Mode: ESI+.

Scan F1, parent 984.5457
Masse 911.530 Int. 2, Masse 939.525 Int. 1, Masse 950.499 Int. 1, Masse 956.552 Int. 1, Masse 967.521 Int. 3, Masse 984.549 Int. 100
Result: Losses from the precursor: NH3 to 967.521, CO to 956.552, CH3NO to 939.525. Retention time: 498 s.

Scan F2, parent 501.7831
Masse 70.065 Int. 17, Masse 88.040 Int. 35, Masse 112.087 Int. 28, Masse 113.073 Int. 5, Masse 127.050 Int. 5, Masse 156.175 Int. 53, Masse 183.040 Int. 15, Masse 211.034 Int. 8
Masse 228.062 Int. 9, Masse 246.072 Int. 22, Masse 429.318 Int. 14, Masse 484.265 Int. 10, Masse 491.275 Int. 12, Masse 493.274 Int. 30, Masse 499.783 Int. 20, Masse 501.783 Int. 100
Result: Small ions: 156.175 C10H22N+, 127.050 C5H7N2O2+, 112.087 C5H10N3+, 88.040 C3H6NO2+, 70.065 C4H8N+. Retention time: 509 s.

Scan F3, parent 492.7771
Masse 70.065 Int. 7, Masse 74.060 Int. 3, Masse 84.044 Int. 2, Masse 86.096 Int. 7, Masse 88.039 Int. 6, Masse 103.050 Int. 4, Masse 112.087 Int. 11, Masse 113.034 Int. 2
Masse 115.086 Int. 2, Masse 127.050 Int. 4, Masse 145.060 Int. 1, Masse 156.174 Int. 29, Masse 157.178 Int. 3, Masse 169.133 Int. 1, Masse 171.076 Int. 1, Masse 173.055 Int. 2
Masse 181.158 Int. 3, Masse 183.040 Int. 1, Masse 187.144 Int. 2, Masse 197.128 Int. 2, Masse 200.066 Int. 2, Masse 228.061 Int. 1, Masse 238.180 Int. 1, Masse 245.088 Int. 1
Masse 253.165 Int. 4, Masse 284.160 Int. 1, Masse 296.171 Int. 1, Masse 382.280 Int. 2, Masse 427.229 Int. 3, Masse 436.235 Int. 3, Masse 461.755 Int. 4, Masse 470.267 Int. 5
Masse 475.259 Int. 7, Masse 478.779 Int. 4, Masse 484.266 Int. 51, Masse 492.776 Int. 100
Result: Small ions: 156.174 C10H22N+, 127.050 C5H7N2O2+, 112.087 C5H10N3+, 103.050 C3H7N2O2+, 88.039 C3H6NO2+, 86.096 C5H12N+, 74.060 C3H8NO+, 70.065 C4H8N+. Retention time: 510 s.

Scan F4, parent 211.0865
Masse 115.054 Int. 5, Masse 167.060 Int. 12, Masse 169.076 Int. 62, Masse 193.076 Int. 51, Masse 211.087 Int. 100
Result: Likely 1-acetyl beta carboline, CC(=O)c1nccc2c1[nH]c1ccccc12 (C13H10N2O, [M+H]+). Retention time: 520 s.
Fragment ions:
  211.087 C13H11N2O+ (precursor)
  193.076 C13H9N2+
  169.076 C11H9N2+
  167.060 C11H7N2+
  115.054 C9H7+
Structure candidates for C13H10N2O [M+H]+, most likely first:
  1-acetyl beta carboline, CC(=O)c1nccc2c1[nH]c1ccccc12 (0.74)
  1-(3H-benzo[e]benzimidazol-2-yl)ethanone, CC(=O)c1nc2c(ccc3ccccc32)[nH]1 (0.05)
  not listed (0.21)

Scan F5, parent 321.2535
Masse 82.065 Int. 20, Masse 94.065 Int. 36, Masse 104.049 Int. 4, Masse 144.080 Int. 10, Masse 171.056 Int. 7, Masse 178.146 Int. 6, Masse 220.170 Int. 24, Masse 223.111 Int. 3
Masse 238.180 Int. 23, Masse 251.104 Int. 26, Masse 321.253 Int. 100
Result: Tentative composition C19H33N2O2+. Retention time: 589 s.
Fragment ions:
  321.253 C19H33N2O2+ (precursor)
  238.180 C14H24NO2+
  220.170 C14H22NO+
  178.146 C11H18N2+•
  144.080 C10H10N+
  104.049 C7H6N+
  94.065 C6H8N+
  82.065 C5H8N+

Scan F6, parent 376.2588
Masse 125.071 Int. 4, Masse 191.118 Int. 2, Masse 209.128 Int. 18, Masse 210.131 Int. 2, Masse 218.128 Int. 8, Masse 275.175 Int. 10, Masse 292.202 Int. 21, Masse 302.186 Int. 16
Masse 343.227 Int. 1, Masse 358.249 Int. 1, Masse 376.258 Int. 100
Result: [M+H]+ of C21H33N3O3; best candidate, uncertain: CC(C)(C)C(=O)Nc1cc(NC(=O)C(C)(C)C)cc(NC(=O)C(C)(C)C)c1. Class: Benzene and substituted derivatives. Retention time: 633 s.
Fragment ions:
  376.258 C21H34N3O3+ (precursor)
  302.186 C17H24N3O2+
  292.202 C16H26N3O2+
  275.175 C16H23N2O2+
  218.128 C12H16N3O+
  209.128 C11H17N2O2+
  191.118 C11H15N2O+
  125.071 C6H9N2O+
Structure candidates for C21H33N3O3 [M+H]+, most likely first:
  CC(C)(C)C(=O)Nc1cc(NC(=O)C(C)(C)C)cc(NC(=O)C(C)(C)C)c1 (0.69)
  not listed (0.31)

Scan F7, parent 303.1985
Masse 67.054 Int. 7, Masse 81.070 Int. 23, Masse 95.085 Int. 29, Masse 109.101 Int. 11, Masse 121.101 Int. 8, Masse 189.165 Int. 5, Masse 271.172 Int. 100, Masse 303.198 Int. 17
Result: Tentative formulas, best first: C16H31O3S+ (score 0.63, explains 93%). Assuming C16H31O3S+: peaks explained: 271.172 C15H27O2S+, 121.101 C9H13+, 109.101 C8H13+, 95.085 C7H11+, 81.070 C6H9+, 67.054 C5H7+. Losses from the precursor: CH4O to 271.172. Retention time: 674 s.

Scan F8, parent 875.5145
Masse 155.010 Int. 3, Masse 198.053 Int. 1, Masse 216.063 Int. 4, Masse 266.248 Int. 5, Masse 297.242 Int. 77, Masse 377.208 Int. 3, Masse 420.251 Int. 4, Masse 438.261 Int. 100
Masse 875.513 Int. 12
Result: Tentative composition C40H81N2O14P2+. Class: Glycerophospholipids. Retention time: 677 s.
Fragment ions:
  875.513 C40H81N2O14P2+ (precursor)
  438.261 C20H41NO7P+
  420.251 C20H39NO6P+
  297.242 C18H33O3+
  266.248 C17H32NO+

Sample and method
Source: Pseudoalteromonas
Mass spectrometer: impact II
Strain: DL2-2.2
Extract: Lyophilized
Medium: agar
Data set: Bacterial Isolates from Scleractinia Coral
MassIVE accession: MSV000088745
